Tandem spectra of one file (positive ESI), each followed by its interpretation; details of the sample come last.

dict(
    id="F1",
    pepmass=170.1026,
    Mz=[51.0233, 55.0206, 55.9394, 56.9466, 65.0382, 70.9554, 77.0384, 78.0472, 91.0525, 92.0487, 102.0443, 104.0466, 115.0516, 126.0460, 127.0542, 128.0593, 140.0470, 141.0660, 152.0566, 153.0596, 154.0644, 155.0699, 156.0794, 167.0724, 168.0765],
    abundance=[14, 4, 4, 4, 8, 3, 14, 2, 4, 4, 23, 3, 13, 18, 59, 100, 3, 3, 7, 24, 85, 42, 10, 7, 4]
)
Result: Unassigned. It comes off at 3.4 min.

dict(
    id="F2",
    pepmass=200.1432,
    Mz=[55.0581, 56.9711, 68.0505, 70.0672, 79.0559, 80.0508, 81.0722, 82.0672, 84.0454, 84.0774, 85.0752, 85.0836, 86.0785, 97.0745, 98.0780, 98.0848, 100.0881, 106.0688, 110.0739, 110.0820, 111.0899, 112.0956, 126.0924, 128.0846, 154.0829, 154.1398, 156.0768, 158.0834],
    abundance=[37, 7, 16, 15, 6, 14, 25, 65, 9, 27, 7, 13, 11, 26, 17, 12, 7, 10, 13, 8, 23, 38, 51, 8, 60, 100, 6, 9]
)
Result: Fragments with one fitting formula: 68.0505 C4H6N+. It comes off at 3.4 min.

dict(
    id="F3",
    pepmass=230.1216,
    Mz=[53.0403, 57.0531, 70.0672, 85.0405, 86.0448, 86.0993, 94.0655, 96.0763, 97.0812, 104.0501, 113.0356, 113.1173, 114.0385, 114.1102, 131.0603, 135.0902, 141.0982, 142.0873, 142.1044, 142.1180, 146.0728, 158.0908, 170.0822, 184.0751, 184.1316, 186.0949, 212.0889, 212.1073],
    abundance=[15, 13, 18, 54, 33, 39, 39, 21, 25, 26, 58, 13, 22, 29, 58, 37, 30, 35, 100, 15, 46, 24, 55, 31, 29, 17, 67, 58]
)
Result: Fragments with one fitting formula: 142.0873 C7H12NO2+, 94.0655 C6H8N+. It comes off at 3.3 min.

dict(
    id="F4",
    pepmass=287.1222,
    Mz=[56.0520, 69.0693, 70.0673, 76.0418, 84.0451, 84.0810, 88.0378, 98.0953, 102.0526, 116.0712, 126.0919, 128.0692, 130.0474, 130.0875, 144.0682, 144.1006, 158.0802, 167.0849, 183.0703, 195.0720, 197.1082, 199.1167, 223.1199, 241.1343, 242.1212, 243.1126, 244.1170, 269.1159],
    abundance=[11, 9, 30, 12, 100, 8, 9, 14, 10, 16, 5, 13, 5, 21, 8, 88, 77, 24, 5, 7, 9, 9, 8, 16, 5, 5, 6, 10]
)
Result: Best ion formula, uncertain: C12H19N2O6+. This scan alone may not settle the call. It comes off at 3.4 min.

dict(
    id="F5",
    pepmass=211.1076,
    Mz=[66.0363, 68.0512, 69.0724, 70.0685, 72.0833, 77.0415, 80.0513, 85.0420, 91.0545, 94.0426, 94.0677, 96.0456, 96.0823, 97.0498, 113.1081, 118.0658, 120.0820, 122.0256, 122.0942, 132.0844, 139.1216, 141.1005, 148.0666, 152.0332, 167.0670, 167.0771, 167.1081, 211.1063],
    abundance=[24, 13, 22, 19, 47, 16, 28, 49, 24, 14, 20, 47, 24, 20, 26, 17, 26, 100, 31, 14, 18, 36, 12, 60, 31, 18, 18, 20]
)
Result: The ion is C10H15N2O3+. This scan alone may not settle the call. Some main peaks are unassigned, so the spectrum may be mixed. It comes off at 3.4 min.

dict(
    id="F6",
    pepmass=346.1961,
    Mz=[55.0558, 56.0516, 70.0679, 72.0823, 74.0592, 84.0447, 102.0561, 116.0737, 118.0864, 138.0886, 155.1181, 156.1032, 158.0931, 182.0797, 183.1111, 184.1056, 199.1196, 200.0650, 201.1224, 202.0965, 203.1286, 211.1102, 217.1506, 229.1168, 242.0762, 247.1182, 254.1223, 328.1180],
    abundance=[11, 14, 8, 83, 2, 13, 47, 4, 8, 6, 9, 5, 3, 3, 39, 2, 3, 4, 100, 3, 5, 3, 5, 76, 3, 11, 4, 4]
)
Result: The ion is C15H28N3O6+. This scan alone may not settle the call. It comes off at 3.4 min.

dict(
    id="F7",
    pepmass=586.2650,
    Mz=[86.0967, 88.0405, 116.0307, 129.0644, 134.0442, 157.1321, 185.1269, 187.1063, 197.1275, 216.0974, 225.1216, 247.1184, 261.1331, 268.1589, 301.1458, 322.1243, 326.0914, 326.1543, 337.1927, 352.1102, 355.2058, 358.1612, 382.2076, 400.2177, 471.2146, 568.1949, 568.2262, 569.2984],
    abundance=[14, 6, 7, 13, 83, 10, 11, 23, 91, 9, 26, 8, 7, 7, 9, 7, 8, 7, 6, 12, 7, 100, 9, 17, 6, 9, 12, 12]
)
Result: Fragments with one fitting formula: 88.0405 C3H6NO2+, 86.0967 C5H12N+. It comes off at 3.4 min.

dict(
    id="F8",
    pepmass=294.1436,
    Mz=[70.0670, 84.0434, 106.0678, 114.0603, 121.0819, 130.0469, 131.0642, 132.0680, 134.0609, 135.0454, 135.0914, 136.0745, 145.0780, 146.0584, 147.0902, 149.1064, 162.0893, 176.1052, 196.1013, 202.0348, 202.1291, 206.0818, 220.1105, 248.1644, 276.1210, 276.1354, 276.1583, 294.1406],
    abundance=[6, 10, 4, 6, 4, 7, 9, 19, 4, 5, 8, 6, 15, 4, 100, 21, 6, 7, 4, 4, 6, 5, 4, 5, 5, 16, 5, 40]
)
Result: Best ion formula, uncertain: C14H20N3O4+. (p = 0.58). It comes off at 3.4 min.
Peak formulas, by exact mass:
- 276.1354 = C14H18N3O3+ (loss of H2O)
- 206.0818 = C11H12NO3+ (loss of C3H8N2O)
- 149.1064 = C9H13N2+
- 135.0914 = C8H11N2+
- 134.0609 = C8H8NO+
- 132.0680 = C8H8N2+•
- 84.0434 = C4H6NO+

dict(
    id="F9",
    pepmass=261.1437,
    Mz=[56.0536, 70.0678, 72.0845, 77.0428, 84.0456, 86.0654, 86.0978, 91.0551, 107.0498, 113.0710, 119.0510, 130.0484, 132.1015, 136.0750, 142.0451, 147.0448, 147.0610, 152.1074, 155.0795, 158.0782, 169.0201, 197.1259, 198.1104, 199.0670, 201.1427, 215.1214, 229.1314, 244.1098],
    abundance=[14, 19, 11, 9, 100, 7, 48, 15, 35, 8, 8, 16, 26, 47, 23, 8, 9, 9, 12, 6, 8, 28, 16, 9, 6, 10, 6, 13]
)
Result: The ion is C11H21N2O5+. It comes off at 3.4 min.

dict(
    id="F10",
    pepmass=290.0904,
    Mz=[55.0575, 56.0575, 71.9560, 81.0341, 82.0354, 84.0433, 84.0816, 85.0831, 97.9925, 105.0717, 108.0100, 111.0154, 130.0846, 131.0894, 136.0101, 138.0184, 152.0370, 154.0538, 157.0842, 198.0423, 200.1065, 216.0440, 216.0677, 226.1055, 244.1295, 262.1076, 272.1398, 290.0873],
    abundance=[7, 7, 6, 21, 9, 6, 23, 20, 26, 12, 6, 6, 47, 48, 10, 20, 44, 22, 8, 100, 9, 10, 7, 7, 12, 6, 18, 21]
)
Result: Fragments with one fitting formula: 84.0816 C5H10N+, 81.0341 C5H5O+. Often a marker: 84.0816 (lysine or pipecolate immonium); isomers are possible. It comes off at 3.4 min.

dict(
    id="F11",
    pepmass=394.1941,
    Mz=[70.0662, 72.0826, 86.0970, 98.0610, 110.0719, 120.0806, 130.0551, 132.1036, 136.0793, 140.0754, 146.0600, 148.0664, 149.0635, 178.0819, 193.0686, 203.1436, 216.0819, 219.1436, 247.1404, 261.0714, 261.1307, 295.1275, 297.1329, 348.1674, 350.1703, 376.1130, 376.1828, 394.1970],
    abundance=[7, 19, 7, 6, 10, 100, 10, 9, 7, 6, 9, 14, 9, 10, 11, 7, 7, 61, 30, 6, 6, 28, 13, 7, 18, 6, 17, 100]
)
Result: Best ion formula, uncertain: C17H29N3NaO6+. Another ion of the same compound would help confirm this. (p = 0.74). It comes off at 3.4 min.
Peak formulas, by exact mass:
- 394.1970 = precursor
- 376.1828 = C17H27N3NaO5+ (loss of H2O)
- 261.1307 = C10H22NaO6+
- 247.1404 = C12H20N2NaO2+
- 216.0819 = C16H10N+
- 203.1436 = C14H19O+
- 178.0819 = C5H12N3O4+
- 146.0600 = C9H8NO+
- 120.0806 = C8H10N+
- 110.0719 = C5H8N3+
- 98.0610 = C5H8NO+
- 86.0970 = C5H12N+
- 70.0662 = C4H8N+

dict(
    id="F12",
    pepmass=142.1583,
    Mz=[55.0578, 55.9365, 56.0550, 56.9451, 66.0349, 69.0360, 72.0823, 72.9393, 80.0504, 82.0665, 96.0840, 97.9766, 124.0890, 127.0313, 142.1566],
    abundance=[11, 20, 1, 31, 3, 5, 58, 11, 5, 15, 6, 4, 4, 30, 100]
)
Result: Unassigned. It comes off at 3.4 min.

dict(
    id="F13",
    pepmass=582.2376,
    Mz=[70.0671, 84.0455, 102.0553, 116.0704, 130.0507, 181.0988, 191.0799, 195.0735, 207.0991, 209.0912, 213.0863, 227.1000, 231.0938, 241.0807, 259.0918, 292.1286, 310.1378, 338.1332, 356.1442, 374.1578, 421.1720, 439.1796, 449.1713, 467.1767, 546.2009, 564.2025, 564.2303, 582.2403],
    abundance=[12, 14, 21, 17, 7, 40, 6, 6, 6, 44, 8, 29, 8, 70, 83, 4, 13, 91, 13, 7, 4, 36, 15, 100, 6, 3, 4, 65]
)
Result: Fragments with one fitting formula: 130.0507 C5H8NO3+, 116.0704 C5H10NO2+, 102.0553 C4H8NO2+, 84.0455 C4H6NO+. It comes off at 3.4 min.

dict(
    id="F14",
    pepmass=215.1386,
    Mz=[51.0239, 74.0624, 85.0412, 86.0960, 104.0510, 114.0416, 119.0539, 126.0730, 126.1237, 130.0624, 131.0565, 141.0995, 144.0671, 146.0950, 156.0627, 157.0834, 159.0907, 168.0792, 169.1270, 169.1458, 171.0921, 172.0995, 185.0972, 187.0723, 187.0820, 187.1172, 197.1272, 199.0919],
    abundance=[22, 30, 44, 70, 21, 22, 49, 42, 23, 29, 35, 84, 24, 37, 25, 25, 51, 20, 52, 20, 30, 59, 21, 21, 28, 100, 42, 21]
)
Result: Neutral losses: C5H7NO3 to 86.0960. Fragments with one fitting formula: 86.0960 C5H12N+, 51.0239 C4H3+. Often a marker: 86.0960 (leucine or isoleucine immonium); isomers are possible. It comes off at 3.4 min.

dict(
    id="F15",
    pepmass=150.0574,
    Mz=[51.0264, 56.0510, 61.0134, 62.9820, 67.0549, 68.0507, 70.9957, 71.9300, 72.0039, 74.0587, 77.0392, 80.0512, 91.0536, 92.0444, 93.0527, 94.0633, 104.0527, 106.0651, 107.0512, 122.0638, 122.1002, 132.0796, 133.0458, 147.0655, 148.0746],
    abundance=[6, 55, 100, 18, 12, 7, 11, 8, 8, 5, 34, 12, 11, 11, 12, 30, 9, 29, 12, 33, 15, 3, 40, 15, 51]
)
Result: Likely formula C5H11NO2S ([M+H]+, ion C5H12NO2S+). Some main peaks are unassigned, so the spectrum may be mixed. It comes off at 3.4 min.

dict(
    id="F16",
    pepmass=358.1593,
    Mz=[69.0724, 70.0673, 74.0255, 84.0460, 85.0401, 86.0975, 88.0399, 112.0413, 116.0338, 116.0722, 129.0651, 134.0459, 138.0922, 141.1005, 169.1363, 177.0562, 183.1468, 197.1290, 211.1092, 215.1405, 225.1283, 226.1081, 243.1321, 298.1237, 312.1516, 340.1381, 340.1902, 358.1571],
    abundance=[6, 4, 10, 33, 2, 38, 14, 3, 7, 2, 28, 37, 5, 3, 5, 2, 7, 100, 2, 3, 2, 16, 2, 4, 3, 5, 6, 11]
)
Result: Likely formula C15H23N3O7 ([M+H]+, ion C15H24N3O7+). (p = 0.75). It comes off at 3.4 min.
Peak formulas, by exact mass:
- 358.1571 = precursor
- 226.1081 = C11H16NO4+
- 197.1290 = C10H17N2O2+
- 138.0922 = C8H12NO+
- 134.0459 = C4H8NO4+
- 129.0651 = C5H9N2O2+
- 116.0338 = C4H6NO3+
- 88.0399 = C3H6NO2+
- 86.0975 = C5H12N+

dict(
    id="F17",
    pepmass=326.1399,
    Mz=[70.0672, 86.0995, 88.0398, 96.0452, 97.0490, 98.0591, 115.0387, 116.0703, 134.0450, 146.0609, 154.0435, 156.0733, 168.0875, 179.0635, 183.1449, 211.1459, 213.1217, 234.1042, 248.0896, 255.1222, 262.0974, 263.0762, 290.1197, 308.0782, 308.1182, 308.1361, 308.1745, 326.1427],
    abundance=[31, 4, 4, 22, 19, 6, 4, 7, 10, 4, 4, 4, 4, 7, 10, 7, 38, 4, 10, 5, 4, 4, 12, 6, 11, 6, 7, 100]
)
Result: Neutral losses: 2 H2O to 290.1197. Fragments with one fitting formula: 116.0703 C5H10NO2+, 115.0387 C5H7O3+, 96.0452 C5H6NO+, 88.0398 C3H6NO2+. It comes off at 3.4 min.

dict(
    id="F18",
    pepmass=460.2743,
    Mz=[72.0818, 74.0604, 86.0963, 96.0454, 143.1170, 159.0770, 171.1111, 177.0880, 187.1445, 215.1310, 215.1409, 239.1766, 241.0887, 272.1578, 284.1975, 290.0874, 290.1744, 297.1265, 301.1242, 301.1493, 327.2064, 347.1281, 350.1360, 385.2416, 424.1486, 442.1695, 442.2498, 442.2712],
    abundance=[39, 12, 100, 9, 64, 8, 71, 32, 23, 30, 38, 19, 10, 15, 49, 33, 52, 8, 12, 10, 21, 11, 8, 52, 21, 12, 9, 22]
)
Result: Best ion formula, uncertain: C20H38N5O7+. (p = 0.55). It comes off at 3.3 min.
Peak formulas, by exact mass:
- 301.1493 = C12H21N4O5+
- 290.1744 = C17H24NO3+
- 290.0874 = C9H14N4O7+•
- 284.1975 = C14H26N3O3+
- 272.1578 = C7H22N5O6+
- 241.0887 = C18H11N+•
- 239.1766 = C13H23N2O2+
- 215.1409 = C13H17N3+•
- 215.1310 = C14H17NO+•
- 187.1445 = C9H19N2O2+
- 177.0880 = C6H13N2O4+
- 159.0770 = C6H11N2O3+
- 96.0454 = C5H6NO+
- 86.0963 = C5H12N+
- 74.0604 = C3H8NO+
- 72.0818 = C4H10N+

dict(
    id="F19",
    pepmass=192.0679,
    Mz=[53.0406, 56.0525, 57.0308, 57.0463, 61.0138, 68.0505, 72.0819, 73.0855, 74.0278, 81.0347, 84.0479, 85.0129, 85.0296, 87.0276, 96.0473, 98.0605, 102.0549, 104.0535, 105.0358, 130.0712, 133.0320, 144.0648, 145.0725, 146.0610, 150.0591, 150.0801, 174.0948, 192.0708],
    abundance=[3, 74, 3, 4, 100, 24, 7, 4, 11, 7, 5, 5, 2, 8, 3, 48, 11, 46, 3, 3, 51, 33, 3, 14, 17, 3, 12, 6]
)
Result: [M+H]+ of C7H13NO3S; best candidate, uncertain: N-acetyl-dl-methionine, CSCCC(NC(C)=O)C(=O)O. (p = 0.57). It comes off at 3.4 min.
Peak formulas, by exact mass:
- 192.0708 = precursor
- 150.0591 = C5H12NO2S+ (loss of C2H2O)
- 144.0648 = C6H10NO3+ (loss of CH4S)
- 133.0320 = C5H9O2S+ (loss of C2H5NO)
- 104.0535 = C4H10NS+ (loss of C3H4O3)
- 102.0549 = C4H8NO2+ (loss of C3H6OS)
- 98.0605 = C5H8NO+ (loss of C2H6O2S)
- 81.0347 = C5H5O+
- 72.0819 = C4H10N+
- 68.0505 = C4H6N+
Chance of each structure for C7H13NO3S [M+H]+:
- N-acetyl-dl-methionine, CSCCC(NC(C)=O)C(=O)O, p=0.57
- something else, p=0.43

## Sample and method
Source given for the study: vinegar
Acquired on: Agilent 5977B,  TripleTOF5600
Material: commercial vinegar
Dataset: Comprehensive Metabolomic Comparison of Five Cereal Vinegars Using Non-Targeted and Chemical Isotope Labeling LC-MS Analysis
